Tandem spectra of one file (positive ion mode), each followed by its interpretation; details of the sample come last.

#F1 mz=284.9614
- low [up to 8%]: 137.0874 176.9056 193.7878 257.0736
- mid [8 to 33%]: 89.9593 125.0000 160.9765 186.9916 257.2649
- high [over 33%]: 222.9686
Annotation: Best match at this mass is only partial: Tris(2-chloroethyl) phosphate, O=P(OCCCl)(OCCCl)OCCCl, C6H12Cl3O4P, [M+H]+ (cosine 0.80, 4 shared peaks). No confident formula. It comes off at 14 s.

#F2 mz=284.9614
- low [up to 8%]: 125.9170 140.9922 143.8833 225.1596 255.2189
- mid [8 to 33%]: 124.9997 160.9766 186.9924 257.2791
- high [over 33%]: 222.9686
Annotation: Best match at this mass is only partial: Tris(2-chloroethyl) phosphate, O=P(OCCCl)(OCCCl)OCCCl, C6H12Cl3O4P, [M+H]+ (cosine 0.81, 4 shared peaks). No confident formula. It comes off at 49 s.

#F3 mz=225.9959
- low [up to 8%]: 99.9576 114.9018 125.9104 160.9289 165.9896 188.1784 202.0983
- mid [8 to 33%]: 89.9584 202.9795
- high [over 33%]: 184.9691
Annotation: Reads as inorganic or metal-containing ion. It comes off at 52 s.

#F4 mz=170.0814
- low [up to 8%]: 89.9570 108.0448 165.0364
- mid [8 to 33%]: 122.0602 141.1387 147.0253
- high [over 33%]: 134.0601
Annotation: Ion C8H12NO3+, likely [M+H]+ of C8H11NO3; structure open. It comes off at 69 s.
Possible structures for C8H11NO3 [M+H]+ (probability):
pyridoxine, Cc1ncc(CO)c(CO)c1O 0.39
MR93B, CC(O)C(=Cc1cocn1)CO 0.04
3-[hydroxy(2-hydroxyethyl)amino]phenol, OCCN(O)c1cccc(O)c1 0.04
other 0.53
Fragment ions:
m/z 108.0448 C6H6NO+ loss of C2H6O2
m/z 122.0602 C7H8NO+ loss of CH4O2
m/z 134.0601 C8H8NO+ loss of 2 H2O

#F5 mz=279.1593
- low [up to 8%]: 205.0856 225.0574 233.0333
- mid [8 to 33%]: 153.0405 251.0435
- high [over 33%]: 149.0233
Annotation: Tentatively Dibutyl phthalate, CCCCOC(=O)c1ccccc1C(=O)OCCCC or a related isomer (C16H22O4, [M+H]+). Class: Benzene and substituted derivatives. It comes off at 98 s.
Possible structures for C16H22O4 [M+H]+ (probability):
Dibutyl phthalate, CCCCOC(=O)c1ccccc1C(=O)OCCCC 0.26
Butyl isobutyl phthalate, CCCCOC(=O)c1ccccc1C(=O)OCC(C)C 0.04
other 0.70
Fragment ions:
m/z 149.0233 C8H5O3+ loss of C8H18O
m/z 205.0856 C12H13O3+ loss of C4H10O

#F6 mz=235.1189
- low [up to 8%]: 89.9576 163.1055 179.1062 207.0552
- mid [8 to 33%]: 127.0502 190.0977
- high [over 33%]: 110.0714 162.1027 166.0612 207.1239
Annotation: [M+H]+ of C11H14N4O2; best candidate, uncertain: Cyclo(his-pro), O=C1C(Cc2cnc[nH]2)N=C(O)C2CCCN12. Class: Carboxylic acids and derivatives. It comes off at 100 s.
Possible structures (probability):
Cyclo(his-pro), O=C1C(Cc2cnc[nH]2)N=C(O)C2CCCN12 as [M+H]+ 0.56
Pro-His, O=C(O)C(Cc1cnc[nH]1)NC(=O)C1CCCN1 as [M+H-H2O]+ 0.05
other 0.39
Fragment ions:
m/z 110.0714 C5H8N3+ loss of C6H7NO2
m/z 127.0502 C5H7N2O2+ loss of C6H8N2
m/z 162.1027 C9H12N3+ loss of C2H3NO2
m/z 166.0612 C7H8N3O2+ loss of C4H7N
m/z 190.0977 C10H12N3O+ loss of CH3NO
m/z 207.1239 C10H15N4O+ loss of CO

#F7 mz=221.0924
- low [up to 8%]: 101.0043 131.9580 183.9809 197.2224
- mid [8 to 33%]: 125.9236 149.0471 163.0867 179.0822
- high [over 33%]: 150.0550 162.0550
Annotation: Ion formula probably C11H13N2O3+. It comes off at 136 s.
Fragment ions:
m/z 149.0471 C8H7NO2+•
m/z 150.0550 C8H8NO2+ loss of C3H5NO
m/z 162.0550 C9H8NO2+ loss of C2H5NO
m/z 163.0867 C9H11N2O+ loss of C2H2O2
m/z 179.0822 C9H11N2O2+ loss of C2H2O

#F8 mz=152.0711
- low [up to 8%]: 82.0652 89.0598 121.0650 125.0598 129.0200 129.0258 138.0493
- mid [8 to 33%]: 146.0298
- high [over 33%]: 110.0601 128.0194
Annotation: Ion C8H10NO2+, likely [M+H]+ of C8H9NO2; structure open. It comes off at 137 s.
Possible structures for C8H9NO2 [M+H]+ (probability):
Acetaminophen, CC(=O)Nc1ccc(O)cc1 0.12
3-Acetamidophenol, CC(=O)Nc1cccc(O)c1 0.03
other 0.85
Fragment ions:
m/z 82.0652 C5H8N+ loss of C3H2O2
m/z 110.0601 C6H8NO+ loss of C2H2O
m/z 125.0598 C7H9O2+ loss of HCN

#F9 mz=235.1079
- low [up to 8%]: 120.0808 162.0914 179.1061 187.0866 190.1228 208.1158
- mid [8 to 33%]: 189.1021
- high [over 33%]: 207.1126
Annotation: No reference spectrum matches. Ranked ion formulas (unconfirmed): C12H15N2O3+ 0.52. Top candidate: [M+H]+ of C12H14N2O3. Under C12H15N2O3+: fragments: 207.1126 C11H15N2O2+, 189.1021 C11H13N2O+, 187.0866 C11H11N2O+, 179.1061 C11H15O2+, 162.0914 C10H12NO+, 120.0808 C8H10N+. Mass differences fit CO to 207.1126, CH2O2 to 189.1021. It comes off at 227 s.

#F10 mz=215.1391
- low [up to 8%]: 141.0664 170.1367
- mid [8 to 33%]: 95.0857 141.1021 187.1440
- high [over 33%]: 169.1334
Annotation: Ion formula probably C10H19N2O3+. It comes off at 230 s.
Possible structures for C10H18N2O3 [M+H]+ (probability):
Dethiobiotin, CC1NC(=O)NC1CCCCCC(=O)O 0.08
3-butan-2-yl-6-(1-hydroxyethyl)piperazine-2,5-dione, CCC(C)C1NC(=O)C(C(C)O)NC1=O (in silico) 0.06
CC(C)CC1NC(=O)C(C(C)O)NC1=O 0.04
other 0.82
Fragment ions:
m/z 95.0857 C7H11+ loss of C3H8N2O3
m/z 141.0664 C6H9N2O2+ loss of C4H10O
m/z 141.1021 C7H13N2O+ loss of C3H6O2
m/z 169.1334 C9H17N2O+ loss of CH2O2
m/z 187.1440 C9H19N2O2+ loss of CO

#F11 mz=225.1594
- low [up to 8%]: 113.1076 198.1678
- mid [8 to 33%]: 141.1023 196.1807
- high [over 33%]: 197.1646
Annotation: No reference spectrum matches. No confident formula. Mass differences fit CO to 197.1646. By mass alone: 141.1023 C7H13N2O+. It comes off at 338 s.

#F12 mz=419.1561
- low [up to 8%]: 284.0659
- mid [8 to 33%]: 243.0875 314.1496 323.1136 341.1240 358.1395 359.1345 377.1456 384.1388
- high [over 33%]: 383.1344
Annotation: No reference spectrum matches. No confident formula. Mass differences fit 2 H2O to 383.1344, C2H4O2 to 359.1345. It comes off at 423 s.

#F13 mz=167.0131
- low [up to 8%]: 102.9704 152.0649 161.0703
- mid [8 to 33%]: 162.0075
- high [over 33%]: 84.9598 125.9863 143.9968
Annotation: Reads as inorganic or metal-containing ion. It comes off at 434 s.

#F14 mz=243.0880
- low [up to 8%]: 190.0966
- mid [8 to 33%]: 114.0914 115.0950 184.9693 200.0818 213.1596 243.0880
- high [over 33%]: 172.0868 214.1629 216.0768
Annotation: Ion formula probably C12H11N4O2+. It comes off at 541 s.
Fragment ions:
m/z 172.0868 C10H10N3+ loss of C2HNO2
m/z 200.0818 C11H10N3O+ loss of HNCO
m/z 216.0768 C11H10N3O2+ loss of HCN
m/z 243.0880 C12H11N4O2+ (precursor)

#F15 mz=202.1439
- low [up to 8%]: 123.0682 132.1459 173.1285
- mid [8 to 33%]: 86.0966 144.0808
- high [over 33%]: 72.0809 118.0864 156.1384
Annotation: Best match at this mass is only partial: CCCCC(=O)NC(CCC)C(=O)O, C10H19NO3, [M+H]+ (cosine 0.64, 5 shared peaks). Ranked ion formulas (unconfirmed): C10H20NO3+ 0.63. Top candidate: [M+H]+ of C10H19NO3. Under C10H20NO3+: fragments: 156.1384 C9H18NO+, 118.0864 C5H12NO2+, 86.0966 C5H12N+, 72.0809 C4H10N+. Mass differences fit CH2O2 to 156.1384. It comes off at 576 s.

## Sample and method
Species: Microbacterium testaceum
Preparation in this study: Bacterial isolates cultured, extracted, and analysed by LC-MS on a Thermo Exactive mass spectrometer with Dionex UltiMate 3000 U-HPLC.
Strain: KRD174
Project: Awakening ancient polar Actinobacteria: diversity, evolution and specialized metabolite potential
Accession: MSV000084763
